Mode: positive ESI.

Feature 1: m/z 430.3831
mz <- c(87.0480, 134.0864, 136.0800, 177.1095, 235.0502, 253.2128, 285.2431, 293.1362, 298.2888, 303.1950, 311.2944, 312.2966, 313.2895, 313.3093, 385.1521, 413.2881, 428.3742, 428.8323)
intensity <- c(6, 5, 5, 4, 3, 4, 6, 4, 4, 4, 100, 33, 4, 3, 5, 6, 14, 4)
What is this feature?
Ion formula probably C25H52NO4+. A better scan would help confirm this. (p = 0.79). tR 412 s.
Peak formulas, by exact mass: 285.2431 C17H33O3+ | 311.2944 C20H39O2+ | 313.2895 C23H37+
Ranked candidates: bis(2-hydroxyethyl)-methyl-(2-octadecanoyloxyethyl)azanium, CCCCCCCCCCCCCCCCCC(=O)OCC[N+](C)(CCO)CCO as [M]+: 0.43 | 2-(2-prop-2-enoxyethoxy)ethyl octadecanoate, C=CCOCCOCCOC(=O)CCCCCCCCCCCCCCCCC as [M+NH4]+: 0.03 | not listed: 0.54

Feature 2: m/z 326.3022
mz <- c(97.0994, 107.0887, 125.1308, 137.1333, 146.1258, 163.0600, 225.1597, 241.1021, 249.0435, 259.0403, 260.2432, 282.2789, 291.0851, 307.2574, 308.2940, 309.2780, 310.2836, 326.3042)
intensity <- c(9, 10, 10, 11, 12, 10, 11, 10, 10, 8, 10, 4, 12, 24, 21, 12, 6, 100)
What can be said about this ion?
Ion formula probably C20H40NO2+. A better scan would help confirm this. tR 419 s.

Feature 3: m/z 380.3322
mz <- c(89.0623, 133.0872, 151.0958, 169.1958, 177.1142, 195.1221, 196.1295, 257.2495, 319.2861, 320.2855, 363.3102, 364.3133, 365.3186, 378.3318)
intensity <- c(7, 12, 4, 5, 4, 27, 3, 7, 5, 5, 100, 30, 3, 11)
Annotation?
[M+NH4]+ of C20H42O5; probably 3,6,9,12-Tetraoxatetracosan-1-ol, CCCCCCCCCCCCOCCOCCOCCOCCO or a near isomer. Class: Organooxygen compounds. (p = 0.83). tR 405 s.
Peak formulas, by exact mass: 151.0958 C6H15O4+ | 169.1958 C12H25+ | 195.1221 C8H19O5+ | 319.2861 C18H39O4+ | 363.3102 C20H43O5+
Ranked candidates for C20H42O5 [M+NH4]+: 3,6,9,12-Tetraoxatetracosan-1-ol, CCCCCCCCCCCCOCCOCCOCCOCCO: 0.83 | not listed: 0.17

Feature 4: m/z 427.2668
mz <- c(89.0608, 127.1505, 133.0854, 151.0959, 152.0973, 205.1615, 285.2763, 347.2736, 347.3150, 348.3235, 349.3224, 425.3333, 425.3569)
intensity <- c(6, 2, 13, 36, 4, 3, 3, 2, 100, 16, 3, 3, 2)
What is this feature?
Tentatively 2-[2-(2-tetradecoxyethoxy)ethoxy]ethyl hydrogen sulfate, CCCCCCCCCCCCCCOCCOCCOCCOS(=O)(=O)O or a related isomer (C20H42O7S, [M+H]+). Class: Organic sulfuric acids and derivatives. (p = 0.61). tR 418 s.
Peak formulas, by exact mass: 89.0608 C4H9O2+ | 133.0854 C6H13O3+ | 151.0959 C6H15O4+ | 347.3150 C20H43O4+
Ranked candidates for C20H42O7S [M+H]+: 2-[2-(2-tetradecoxyethoxy)ethoxy]ethyl hydrogen sulfate, CCCCCCCCCCCCCCOCCOCCOCCOS(=O)(=O)O: 0.61 | not listed: 0.39

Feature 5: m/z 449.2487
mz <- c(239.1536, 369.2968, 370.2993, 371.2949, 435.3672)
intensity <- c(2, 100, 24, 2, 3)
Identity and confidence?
[M+Na]+ of C20H42O7S; probably 2-[2-(2-tetradecoxyethoxy)ethoxy]ethyl hydrogen sulfate, CCCCCCCCCCCCCCOCCOCCOCCOS(=O)(=O)O or a near isomer. Class: Organic sulfuric acids and derivatives. (p = 0.79). tR 417 s.
Peak formulas, by exact mass: 369.2968 C20H42NaO4+
Ranked candidates for C20H42O7S [M+Na]+: 2-[2-(2-tetradecoxyethoxy)ethoxy]ethyl hydrogen sulfate, CCCCCCCCCCCCCCOCCOCCOCCOS(=O)(=O)O: 0.79 | not listed: 0.21

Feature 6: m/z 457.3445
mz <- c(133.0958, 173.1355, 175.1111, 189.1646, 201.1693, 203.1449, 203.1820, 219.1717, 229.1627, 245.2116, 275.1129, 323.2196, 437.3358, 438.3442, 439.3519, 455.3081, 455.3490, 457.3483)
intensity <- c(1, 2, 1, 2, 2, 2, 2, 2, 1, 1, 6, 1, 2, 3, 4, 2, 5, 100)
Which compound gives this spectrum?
Losses from the precursor: HF to 437.3358. Formula: undetermined. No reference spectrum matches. tR 415 s.

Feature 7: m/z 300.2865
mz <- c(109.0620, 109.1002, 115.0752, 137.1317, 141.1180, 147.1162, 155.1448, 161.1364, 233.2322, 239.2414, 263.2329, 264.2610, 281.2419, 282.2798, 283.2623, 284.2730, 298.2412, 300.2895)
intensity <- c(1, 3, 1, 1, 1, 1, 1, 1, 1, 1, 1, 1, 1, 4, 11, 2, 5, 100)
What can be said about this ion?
Tentatively Palmitoylethanolamide, CCCCCCCCCCCCCCCC(=O)NCCO or a related isomer (C18H37NO2, [M+H]+). (p = 0.60). tR 407 s.
Peak formulas, by exact mass: 109.1002 C8H13+ | 115.0752 C6H11O2+ | 137.1317 C10H17+ | 147.1162 C11H15+ | 282.2798 C18H36NO+ | 283.2623 C18H35O2+ | 300.2895 C18H38NO2+ precursor
Ranked candidates for C18H37NO2 [M+H]+: Palmitoylethanolamide, CCCCCCCCCCCCCCCC(=O)NCCO: 0.19 | N-(3-hydroxypropyl)pentadecanamide, CCCCCCCCCCCCCCC(=O)NCCCO: 0.04 | not listed: 0.77

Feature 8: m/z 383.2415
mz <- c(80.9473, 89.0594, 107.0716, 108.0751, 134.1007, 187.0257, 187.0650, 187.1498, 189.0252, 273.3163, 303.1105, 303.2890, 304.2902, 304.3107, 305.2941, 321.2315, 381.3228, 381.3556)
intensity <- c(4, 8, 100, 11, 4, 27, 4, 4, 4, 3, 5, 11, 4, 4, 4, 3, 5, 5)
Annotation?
Tentatively 2-(2-tetradecoxyethoxy)ethyl hydrogen sulfate, CCCCCCCCCCCCCCOCCOCCOS(=O)(=O)O or a related isomer (C18H38O6S, [M+H]+). Class: Organic sulfuric acids and derivatives. A better scan would help confirm this. (p = 0.61). tR 411 s.
Peak formulas, by exact mass: 89.0594 C4H9O2+ | 107.0716 C4H11O3+ | 303.2890 C18H39O3+
Ranked candidates for C18H38O6S [M+H]+: 2-(2-tetradecoxyethoxy)ethyl hydrogen sulfate, CCCCCCCCCCCCCCOCCOCCOS(=O)(=O)O: 0.61 | not listed: 0.39

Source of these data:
Organism or sample type: Homo sapiens
Acquired on: maXis
Preparation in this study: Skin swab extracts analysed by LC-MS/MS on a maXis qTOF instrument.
This injection: material: skin swab extract
Data set: skin swabs
Accession: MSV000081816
